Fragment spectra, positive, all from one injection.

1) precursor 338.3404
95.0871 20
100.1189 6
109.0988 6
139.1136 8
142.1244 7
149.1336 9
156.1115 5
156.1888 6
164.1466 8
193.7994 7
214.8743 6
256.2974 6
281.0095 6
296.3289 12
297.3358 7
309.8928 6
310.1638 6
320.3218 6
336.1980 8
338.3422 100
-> Best ion formula, uncertain: C22H44NO+. It comes off at 522 s.

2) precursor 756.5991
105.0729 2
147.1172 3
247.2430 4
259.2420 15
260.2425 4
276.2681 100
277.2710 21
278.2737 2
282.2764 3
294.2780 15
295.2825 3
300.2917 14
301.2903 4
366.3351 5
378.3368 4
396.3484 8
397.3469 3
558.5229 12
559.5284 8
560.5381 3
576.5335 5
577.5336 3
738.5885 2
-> Ion formula C43H82NO9+; adduct and structure open. It comes off at 557 s.

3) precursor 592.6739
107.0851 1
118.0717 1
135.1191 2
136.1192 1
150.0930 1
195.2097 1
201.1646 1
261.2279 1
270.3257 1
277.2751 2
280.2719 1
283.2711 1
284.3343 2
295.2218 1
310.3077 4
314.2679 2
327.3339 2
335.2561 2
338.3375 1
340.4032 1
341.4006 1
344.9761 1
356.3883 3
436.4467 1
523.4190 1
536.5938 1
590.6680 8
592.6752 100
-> Best ion formula, uncertain: C41H86N+. This scan alone may not settle the call. It comes off at 558 s.

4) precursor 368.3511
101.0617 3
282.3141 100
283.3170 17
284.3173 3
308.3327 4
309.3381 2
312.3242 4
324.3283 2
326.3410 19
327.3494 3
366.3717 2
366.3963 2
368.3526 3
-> Ion formula C23H46NO2+; adduct and structure open. This scan alone may not settle the call. It comes off at 545 s.

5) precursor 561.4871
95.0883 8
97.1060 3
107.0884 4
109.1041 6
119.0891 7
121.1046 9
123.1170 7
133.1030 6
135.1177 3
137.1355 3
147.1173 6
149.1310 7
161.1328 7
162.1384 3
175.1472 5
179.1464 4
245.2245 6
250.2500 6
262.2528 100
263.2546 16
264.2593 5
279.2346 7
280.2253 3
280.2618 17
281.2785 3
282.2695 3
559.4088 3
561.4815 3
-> Best ion formula, uncertain: C36H65O4+. The call may need more than this one scan. Much of the strong signal is not assigned to this ion. It comes off at 548 s.

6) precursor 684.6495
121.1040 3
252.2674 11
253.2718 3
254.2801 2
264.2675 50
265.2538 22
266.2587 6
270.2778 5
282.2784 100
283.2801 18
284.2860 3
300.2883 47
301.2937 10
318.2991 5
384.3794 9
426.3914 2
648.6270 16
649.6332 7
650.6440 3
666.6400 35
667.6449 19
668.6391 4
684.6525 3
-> Best ion formula, uncertain: C42H86NO5+. This scan alone may not settle the call. It comes off at 550 s.

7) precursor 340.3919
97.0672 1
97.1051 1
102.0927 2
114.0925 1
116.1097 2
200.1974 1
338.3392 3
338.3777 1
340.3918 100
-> Fragments with one fitting formula: 114.0925 C6H12NO+, 102.0927 C5H12NO+. It comes off at 534 s.

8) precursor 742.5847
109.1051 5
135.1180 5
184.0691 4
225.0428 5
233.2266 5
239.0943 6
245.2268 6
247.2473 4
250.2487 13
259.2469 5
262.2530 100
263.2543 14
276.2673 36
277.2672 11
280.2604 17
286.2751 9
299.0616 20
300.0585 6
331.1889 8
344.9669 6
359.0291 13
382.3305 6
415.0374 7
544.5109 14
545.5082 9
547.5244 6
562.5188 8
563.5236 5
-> Likely formula C42H79NO9 ([M+H]+, ion C42H80NO9+). It comes off at 543 s.

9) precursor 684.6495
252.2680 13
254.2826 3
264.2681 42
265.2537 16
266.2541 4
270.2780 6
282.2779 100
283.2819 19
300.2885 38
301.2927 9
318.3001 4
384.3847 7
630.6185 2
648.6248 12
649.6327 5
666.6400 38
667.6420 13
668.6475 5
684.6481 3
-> Ion formula C42H86NO5+; adduct and structure open. This scan alone may not settle the call. It comes off at 554 s.

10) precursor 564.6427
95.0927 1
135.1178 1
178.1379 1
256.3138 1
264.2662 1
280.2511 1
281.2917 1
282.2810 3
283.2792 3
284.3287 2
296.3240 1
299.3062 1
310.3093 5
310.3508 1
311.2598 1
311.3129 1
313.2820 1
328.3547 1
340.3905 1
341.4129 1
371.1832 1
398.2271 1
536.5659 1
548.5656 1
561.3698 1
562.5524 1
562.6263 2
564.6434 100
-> Best ion formula, uncertain: C39H82N+. It comes off at 553 s.

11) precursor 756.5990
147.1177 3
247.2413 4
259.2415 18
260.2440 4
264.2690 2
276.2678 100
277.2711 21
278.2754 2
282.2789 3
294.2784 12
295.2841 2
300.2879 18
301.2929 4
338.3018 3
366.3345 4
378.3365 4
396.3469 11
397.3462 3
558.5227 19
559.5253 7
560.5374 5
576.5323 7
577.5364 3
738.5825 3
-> Best ion formula, uncertain: C43H82NO9+. This ion alone may not settle the call. It comes off at 555 s.

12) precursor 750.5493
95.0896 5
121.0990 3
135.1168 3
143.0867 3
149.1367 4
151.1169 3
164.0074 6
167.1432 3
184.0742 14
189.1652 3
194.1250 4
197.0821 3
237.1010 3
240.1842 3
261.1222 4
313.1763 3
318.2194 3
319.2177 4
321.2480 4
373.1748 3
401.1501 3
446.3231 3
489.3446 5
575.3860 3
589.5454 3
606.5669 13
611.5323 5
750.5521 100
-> Fragments with one fitting formula: 143.0867 C11H11+, 135.1168 C10H15+. It comes off at 529 s.

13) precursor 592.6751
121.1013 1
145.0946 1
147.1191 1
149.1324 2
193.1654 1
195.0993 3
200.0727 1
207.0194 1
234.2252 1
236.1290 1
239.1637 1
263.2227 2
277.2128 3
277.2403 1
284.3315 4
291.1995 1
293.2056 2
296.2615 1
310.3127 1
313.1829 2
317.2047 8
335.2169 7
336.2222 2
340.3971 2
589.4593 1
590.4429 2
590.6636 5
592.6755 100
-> Ion formula C41H86N+; adduct and structure open. This scan alone may not settle the call. It comes off at 517 s.

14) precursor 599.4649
123.1160 2
124.0860 2
127.0754 2
135.1193 2
137.1310 2
139.0932 2
141.0908 2
149.1290 1
175.1177 2
189.1577 2
191.1416 1
201.1676 2
210.1538 1
215.0982 1
220.1784 1
221.1470 1
279.2288 1
282.2762 3
307.2601 2
308.2964 2
319.1417 2
319.2244 55 C18H32NaO3+
320.2273 9
321.2311 2
401.4142 2
487.3547 1
597.4453 4
599.4656 100 precursor
-> Likely formula C36H64O5 ([M+Na]+, ion C36H64NaO5+). It comes off at 530 s.

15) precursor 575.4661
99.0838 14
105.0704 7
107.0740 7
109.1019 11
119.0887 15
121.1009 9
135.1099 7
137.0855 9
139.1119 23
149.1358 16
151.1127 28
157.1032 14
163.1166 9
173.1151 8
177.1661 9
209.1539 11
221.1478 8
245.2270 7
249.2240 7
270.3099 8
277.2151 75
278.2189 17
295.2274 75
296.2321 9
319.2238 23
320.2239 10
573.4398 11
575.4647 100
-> Fragments with one fitting formula: 109.1019 C8H13+, 105.0704 C8H9+. It comes off at 547 s.

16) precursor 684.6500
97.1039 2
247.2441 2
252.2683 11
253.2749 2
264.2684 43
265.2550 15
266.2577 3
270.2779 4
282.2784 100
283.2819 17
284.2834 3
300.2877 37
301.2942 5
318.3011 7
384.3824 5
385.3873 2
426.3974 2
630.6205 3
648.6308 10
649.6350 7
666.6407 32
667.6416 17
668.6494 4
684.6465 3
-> Best ion formula, uncertain: C42H86NO5+. This scan alone may not settle the call. It comes off at 551 s.

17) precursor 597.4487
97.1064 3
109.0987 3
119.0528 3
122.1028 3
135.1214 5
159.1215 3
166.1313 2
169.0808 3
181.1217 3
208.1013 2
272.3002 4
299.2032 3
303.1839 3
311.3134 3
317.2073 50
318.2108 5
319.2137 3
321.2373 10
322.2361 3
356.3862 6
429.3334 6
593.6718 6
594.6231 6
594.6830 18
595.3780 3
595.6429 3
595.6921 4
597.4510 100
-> Best ion formula, uncertain: C36H62NaO5+. This ion alone may not settle the call. It comes off at 546 s.

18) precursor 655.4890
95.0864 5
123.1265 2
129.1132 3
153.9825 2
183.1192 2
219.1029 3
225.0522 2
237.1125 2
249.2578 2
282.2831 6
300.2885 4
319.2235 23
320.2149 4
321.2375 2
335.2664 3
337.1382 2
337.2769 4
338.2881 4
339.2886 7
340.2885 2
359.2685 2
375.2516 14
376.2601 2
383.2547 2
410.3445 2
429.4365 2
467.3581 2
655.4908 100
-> Fragments with one fitting formula: 129.1132 C5H13N4+, 95.0864 C7H11+. It comes off at 559 s.

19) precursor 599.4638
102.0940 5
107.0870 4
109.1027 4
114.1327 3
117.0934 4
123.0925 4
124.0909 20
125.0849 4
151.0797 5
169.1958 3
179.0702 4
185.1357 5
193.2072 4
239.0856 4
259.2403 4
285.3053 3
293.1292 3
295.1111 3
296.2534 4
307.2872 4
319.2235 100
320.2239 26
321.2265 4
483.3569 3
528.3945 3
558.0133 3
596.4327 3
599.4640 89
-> Best ion formula, uncertain: C36H64NaO5+. This scan alone may not settle the call. It comes off at 532 s.

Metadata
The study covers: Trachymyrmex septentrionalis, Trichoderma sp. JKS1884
Mass spectrometer: maXis
Study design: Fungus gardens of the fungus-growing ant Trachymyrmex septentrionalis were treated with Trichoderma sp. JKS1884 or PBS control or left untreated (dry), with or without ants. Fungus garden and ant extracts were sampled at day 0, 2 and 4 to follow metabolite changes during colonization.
Extract: dichloromethane:methanol 2:1
Time: day 2
Treatment: PBS control
Material: fungus garden
Project: Trachymyrmex septentrionalis fungus garden - time-course colonization with JKS1884
Keywords: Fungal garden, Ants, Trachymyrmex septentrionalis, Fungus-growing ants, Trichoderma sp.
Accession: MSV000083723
